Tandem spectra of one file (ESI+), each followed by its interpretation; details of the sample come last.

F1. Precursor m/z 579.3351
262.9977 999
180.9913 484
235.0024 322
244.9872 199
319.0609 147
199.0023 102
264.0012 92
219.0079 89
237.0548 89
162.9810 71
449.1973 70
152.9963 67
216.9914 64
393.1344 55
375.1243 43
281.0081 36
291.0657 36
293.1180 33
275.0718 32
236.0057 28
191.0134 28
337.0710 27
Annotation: Tentative composition C28H52O10P+. A better scan would help confirm this. RT 496 s.

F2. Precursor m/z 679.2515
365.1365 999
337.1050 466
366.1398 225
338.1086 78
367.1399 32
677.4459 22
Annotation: Tentative formulas, best first: C40H39O10+ (score 0.11, explains 95%). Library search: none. RT 549 s.

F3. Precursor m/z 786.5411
786.5409 999 precursor
184.0732 90
447.2923 53
563.3766 51
505.3345 50
621.4178 44
117.0910 44 C6H13O2+
389.2507 37
679.4623 35
175.1329 33 C9H19O3+
737.5018 30
233.1759 26 C12H25O4+
186.1240 24 C11H17NNa+
157.1045 24
115.0761 22 C6H11O2+
331.2089 21
622.4253 15
99.0820 14 C6H11O+
564.3795 14
680.4638 13
215.1474 13
738.5060 13
Annotation: Tentative composition C44H78NNaO7P+. Another ion of the same compound would help confirm this. (p = 0.74). RT 582 s.

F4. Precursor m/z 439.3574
439.3583 999 precursor
287.2332 154
137.1330 130 C10H17+
121.1017 92 C9H13+
233.1548 92 C15H21O2+
175.1478 90 C13H19+
133.1013 86 C10H13+
135.1150 84
261.2160 75
119.0844 70 C9H11+
149.1318 68 C11H17+
173.1332 67 C13H17+
Annotation: Tentative composition C30H47O2+. (p = 0.87). RT 550 s.
Structure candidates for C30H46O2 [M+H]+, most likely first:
  CC(C)C1=C2CCC3(C)C(CCC4C5C6(CCC5(C(C)C)OC6=O)CCC43C)C2(C)CC1 (0.22)
  CC(C)C1=C2CCC3(C)C(CCC4C5C6(CCC(C)C5(C)OC6=O)CCC43C)C2(C)CC1 (0.09)
  CC1(CO)CCC2(C)CCC3(C)C(=CC(=O)C4C5(C)CC=CC(C)(C)C5CCC43C)C2C1 (0.04)
  CC(C)C1=C2CCC3(C)C(CCC4C5C6OC(=O)C5(CCC6(C)C)CCC43C)C2(C)CC1 (0.04)
  none of these (0.61)

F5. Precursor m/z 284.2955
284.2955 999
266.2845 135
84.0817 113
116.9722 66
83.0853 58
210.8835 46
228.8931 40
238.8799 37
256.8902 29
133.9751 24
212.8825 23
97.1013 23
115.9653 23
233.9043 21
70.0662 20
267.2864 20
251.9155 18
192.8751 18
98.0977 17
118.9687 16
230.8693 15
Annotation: Likely formula C18H37NO ([M+H]+, ion C18H38NO+). RT 561 s.

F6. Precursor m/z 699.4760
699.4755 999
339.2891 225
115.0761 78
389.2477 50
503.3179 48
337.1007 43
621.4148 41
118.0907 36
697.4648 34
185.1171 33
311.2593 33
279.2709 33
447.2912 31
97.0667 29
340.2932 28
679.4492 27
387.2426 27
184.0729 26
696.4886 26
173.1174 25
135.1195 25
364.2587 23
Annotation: A weak lead: PC 30:4, C38H68NO8P, [M+H]+. What was isolated is the M+1 isotope of that ion. (p = 0.53). RT 548 s.

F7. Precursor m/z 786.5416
786.5421 999 precursor
184.0734 68
505.3357 58
117.0910 49 C6H13O2+
389.2521 45
447.2926 45
563.3765 44
621.4191 37
175.1334 35 C9H19O3+
679.4639 34
186.1244 31 C11H17NNa+
157.1046 25
737.5015 25
233.1764 24 C12H25O4+
680.4631 17
215.1468 17
622.4234 16
99.0808 16 C6H11O+
331.2096 15
564.3815 13
115.0760 13 C6H11O2+
448.2978 12
Annotation: Tentative composition C44H78NNaO7P+. Another ion of the same compound would help confirm this. (p = 0.73). RT 580 s.

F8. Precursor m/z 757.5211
757.5209 999 precursor
184.0741 108
447.2914 49
505.3335 46
117.0913 39 C6H13O2+
621.4170 39
389.2492 37
175.1339 35 C9H19O3+
563.3752 32
186.1247 28 C11H17NNa+
737.5054 26
157.1043 25
679.4647 21
157.1227 18 C9H17O2+
233.1726 17
564.3745 17 C30H56NNaO5P+
680.4598 16
215.1472 14
313.2000 14
331.2116 14
622.4199 12
448.3008 11
Annotation: Tentative composition C42H75N2NaO6P+. Another ion of the same compound would help confirm this. (p = 0.83). RT 566 s.

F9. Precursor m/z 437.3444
437.3445 999 precursor
419.3333 21 C30H43O+ (H2O lost)
173.1326 13 C13H17+
287.2412 12
420.3331 11
137.1343 8 C10H17+
233.1903 8 C16H25O+
191.1824 8
123.1169 8 C9H15+
231.1392 7 C15H19O2+
213.1290 7 C15H17O+
133.1022 7 C10H13+
189.1660 6 C14H21+
149.0956 6 C10H13O+
187.1489 6 C14H19+
159.1168 6 C12H15+
177.1622 5 C13H21+
435.2754 5
199.1491 5 C15H19+
235.1638 5
149.1326 5 C11H17+
Annotation: Ion formula C30H45O2+; adduct and structure open. A better scan would help confirm this. (p = 0.97). RT 535 s.
Structure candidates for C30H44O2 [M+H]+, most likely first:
  CC1CCC2(C)CCC3(C)C(=CC(=O)C4C5(C)C=CC(=O)C(C)(C)C5CCC43C)C2C1C (in silico) (0.09)
  CC1(C)CCC2(C)CCC3(C)C(=CC(=O)C4C5(C)C=CC(=O)C(C)(C)C5CCC43C)C2C1 (in silico) (0.08)
  none of these (0.83)

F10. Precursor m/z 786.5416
786.5416 999 precursor
184.0737 178
505.3361 62
447.2924 56
117.0911 56 C6H13O2+
563.3738 52
389.2507 51
621.4185 49
679.4626 44
175.1329 43 C9H19O3+
157.1220 31 C9H17O2+
737.5048 28
157.1036 26
186.1254 23 C11H17NNa+
622.4220 21
99.0812 21 C6H11O+
313.1984 20
506.3423 20
783.5978 19
233.1750 19 C12H25O4+
331.2108 18
215.1463 18
Annotation: Tentative composition C44H78NNaO7P+. Another ion of the same compound would help confirm this. (p = 0.79). RT 577 s.

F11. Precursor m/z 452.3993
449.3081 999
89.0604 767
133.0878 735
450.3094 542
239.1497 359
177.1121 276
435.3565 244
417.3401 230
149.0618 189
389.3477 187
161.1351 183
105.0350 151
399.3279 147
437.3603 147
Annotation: Tentative composition C24H54NO6+. A better scan would help confirm this. RT 488 s.

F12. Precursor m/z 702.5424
339.2898 999 C21H39O3+
365.1357 584
340.2921 233
364.2624 134
311.2576 99 C19H35O3+
279.2726 85
87.0453 77 C4H7O2+
266.2831 69 C18H36N+
699.4815 65
337.1045 64
265.2539 57 C18H33O+
109.1022 56 C8H13+
184.0753 56
561.5243 54 C37H69O3+
417.2456 51 C21H38O6P+
135.1180 48 C10H15+
365.2665 45
308.2935 43 C20H38NO+
280.2718 39
702.5421 39 precursor
341.2987 38
95.0857 37
Annotation: Tentative composition C39H77NO7P+. A better scan would help confirm this. (p = 0.72). RT 565 s.

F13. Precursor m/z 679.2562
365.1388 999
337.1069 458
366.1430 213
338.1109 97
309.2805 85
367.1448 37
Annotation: Tentative formulas, best first: C40H39O10+ (score 0.19, explains 94%). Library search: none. RT 508 s.

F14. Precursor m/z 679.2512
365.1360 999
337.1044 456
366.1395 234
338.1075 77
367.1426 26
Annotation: Tentative formulas, best first: C40H39O10+ (score 0.14, explains 100%). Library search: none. RT 582 s.

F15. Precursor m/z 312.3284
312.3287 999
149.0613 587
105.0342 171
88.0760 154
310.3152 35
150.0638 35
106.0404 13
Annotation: Ion formula C20H42NO+; adduct and structure open. A better scan would help confirm this. RT 533 s.

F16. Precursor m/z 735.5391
184.0737 999 C5H15NO4P+
117.0912 858 C6H13O2+
175.1336 674 C9H19O3+
157.1225 516 C9H17O2+
108.0859 478
87.0441 431 C4H7O2+
99.0812 333 C6H11O+
115.0764 332 C6H11O2+
233.1750 319
137.1079 270
337.1036 137
367.2671 114 C25H35O2+
425.3140 102
291.2170 94
166.1276 93
204.1527 91
176.1338 89
309.2279 88
158.1277 86
79.0660 71
159.1392 65 C9H19O2+
101.0960 58 C6H13O+
Annotation: Tentative composition C42H76N2O6P+. A better scan would help confirm this. (p = 0.81). RT 566 s.

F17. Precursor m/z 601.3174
601.3174 999 precursor
315.1000 412
259.0367 172
545.2544 168 C24H43NaO10P+ (C4H8 lost)
527.2433 167 C24H41NaO9P+ (C4H10O lost)
179.0701 139
499.2481 116
471.1800 101 C20H33NaO9P+
316.1039 53
501.2644 50
528.2467 46
546.2571 39
177.0306 39
443.1842 37 C19H33NaO8P+
500.2513 25
472.1815 22
427.1887 19 C19H33NaO7P+
445.2007 19
197.0798 15
260.0399 15
502.2644 14
371.1263 13
Annotation: Likely formula C28H51O10P ([M+Na]+, ion C28H51NaO10P+). A better scan would help confirm this. (p = 0.76). RT 495 s.

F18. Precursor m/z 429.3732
429.3731 999 precursor
411.3629 239 C29H47O+ (H2O lost)
175.1125 161 C12H15O+
95.0862 123 C7H11+
393.3540 117 C29H45+ (2 H2O lost)
412.3664 92
159.1172 89 C12H15+
157.1013 76 C12H13+
109.1011 73 C8H13+
133.1021 72 C10H13+
253.1953 60
121.1021 58 C9H13+
123.1165 57 C9H15+
135.1161 57 C10H15+
81.0712 56 C6H9+
147.1165 52 C11H15+
149.1332 49 C11H17+
189.1270 48 C13H17O+
145.1022 44 C11H13+
107.0861 43 C8H11+
201.1291 38 C14H17O+
229.1589 37 C16H21O+
Annotation: [M+H]+ of C29H48O2; a weak lead is CCC(CCC(C)C1CCC2C3C(=O)C=C4CC(O)CCC4(C)C3CCC12C)C(C)C or something close to it. Likely class: Steroids and steroid derivatives. (p = 0.51). RT 565 s.
Structure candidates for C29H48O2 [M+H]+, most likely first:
  CCC(CCC(C)C1CCC2C3C(=O)C=C4CC(O)CCC4(C)C3CCC12C)C(C)C (0.24)
  6alpha-hydroxystigmast-4-en-3-one, CCC(CCC(C)C1CCC2C3CC(O)C4=CC(=O)CCC4(C)C3CCC12C)C(C)C (0.10)
  CCC(CCC(C)C1CCC2C3C(C=O)=C4CC(O)CCC4(C)C3CCC12C)C(C)C (0.05)
  none of these (0.61)

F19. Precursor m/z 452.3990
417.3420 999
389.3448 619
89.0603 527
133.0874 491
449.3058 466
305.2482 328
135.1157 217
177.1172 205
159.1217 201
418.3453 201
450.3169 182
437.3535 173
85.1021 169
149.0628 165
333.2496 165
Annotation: Ion formula C24H54NO6+; adduct and structure open. A better scan would help confirm this. Some main peaks are unassigned, so the spectrum may be mixed. RT 489 s.

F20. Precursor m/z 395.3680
159.1174 999 C12H15+
145.1014 951 C11H13+
395.3684 761 precursor
147.1170 636 C11H15+
133.1014 423 C10H13+
131.0860 332 C10H11+
95.0861 321 C7H11+
109.1018 296 C8H13+
173.1339 294 C13H17+
105.0698 268 C8H9+
157.1008 233 C12H13+
81.0697 223 C6H9+
199.1488 218 C15H19+
161.1320 209 C12H17+
117.0706 184 C9H9+
123.1168 184 C9H15+
107.0855 174 C8H11+
185.1336 167 C14H17+
119.0849 161 C9H11+
146.1056 145
213.1637 143 C16H21+
91.0548 135 C7H7+
Annotation: Tentative composition C29H47+. Likely class: Steroids and steroid derivatives. (p = 0.88). RT 556 s.
Structure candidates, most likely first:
  Ikshusterol, CCC(CCC(C)C1CCC2C3C(O)C=C4CC(O)CCC4(C)C3CCC12C)C(C)C as [M+H-2H2O]+ (0.19)
  Stigmast-4-ene-3,6-diol, CCC(CCC(C)C1CCC2C3CC(O)C4=CC(O)CCC4(C)C3CCC12C)C(C)C as [M+H-2H2O]+ (0.04)
  CCC(CCC(C)C1CCC2C3C=CC4=CC=CCC4(C)C3CCC12C)C(C)C as [M+H]+ (0.04)
  none of these (0.73)

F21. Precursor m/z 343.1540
105.0333 999 C7H5O+
163.0754 959 C10H11O2+
164.0787 117
341.3646 78
340.3550 77
341.2693 69
106.0397 62
88.0769 32
Annotation: Tentatively Di(propylene glycol) dibenzoate, CC(COCC(C)OC(=O)c1ccccc1)OC(=O)c1ccccc1 (C20H22O5, [M+H]+). Likely class: Benzene and substituted derivatives. (p = 0.60). RT 571 s.
Structure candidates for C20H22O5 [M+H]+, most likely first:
  Di(propylene glycol) dibenzoate, CC(COCC(C)OC(=O)c1ccccc1)OC(=O)c1ccccc1 (0.60)
  2-(2-benzoyloxypropoxy)propyl benzoate, CC(COC(=O)c1ccccc1)OCC(C)OC(=O)c1ccccc1 (0.11)
  3-(3-benzoyloxypropoxy)propyl benzoate, O=C(OCCCOCCCOC(=O)c1ccccc1)c1ccccc1 (0.10)
  2-(1-benzoyloxypropan-2-yloxy)propyl benzoate, CC(COC(=O)c1ccccc1)OC(C)COC(=O)c1ccccc1 (0.09)
  none of these (0.10)

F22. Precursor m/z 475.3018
307.1127 999 C16H20O4P+
363.1754 944 C20H28O4P+
251.0497 882
364.1787 242
308.1148 208
252.0527 125
419.2393 75 C24H36O4P+ (C4H8 lost)
472.3723 46
473.3333 42
269.0606 38
420.2491 29
365.1799 27
309.1185 24
147.1141 20
337.1145 20
Annotation: Likely formula C28H43O4P ([M+H]+, ion C28H44O4P+). Likely class: Organic phosphoric acids and derivatives. (p = 0.90). RT 489 s.
Structure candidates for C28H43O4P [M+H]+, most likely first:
  bis(2,4-ditert-butylphenyl) hydrogen phosphate, CC(C)(C)c1ccc(OP(=O)(O)Oc2ccc(C(C)(C)C)cc2C(C)(C)C)c(C(C)(C)C)c1 (0.30)
  bis(2,6-ditert-butylphenyl) hydrogen phosphate, CC(C)(C)c1cccc(C(C)(C)C)c1OP(=O)(O)Oc1c(C(C)(C)C)cccc1C(C)(C)C (0.07)
  CC(C)(C)CC(C)(C)c1ccc(OP(=O)(O)Oc2ccc(C(C)(C)CC(C)(C)C)cc2)cc1 (0.04)
  bis(3,5-ditert-butylphenyl) hydrogen phosphate, CC(C)(C)c1cc(OP(=O)(O)Oc2cc(C(C)(C)C)cc(C(C)(C)C)c2)cc(C(C)(C)C)c1 (0.03)
  none of these (0.56)

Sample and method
Organism or sample type: Homo sapiens
Acquired on: maXis
Preparation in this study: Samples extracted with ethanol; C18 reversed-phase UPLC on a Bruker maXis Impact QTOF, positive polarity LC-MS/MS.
Material: oral cavity swab
Clinical group: healthy late preterm infant
Method: C18 RP-UPLC maXis Impact positive mode
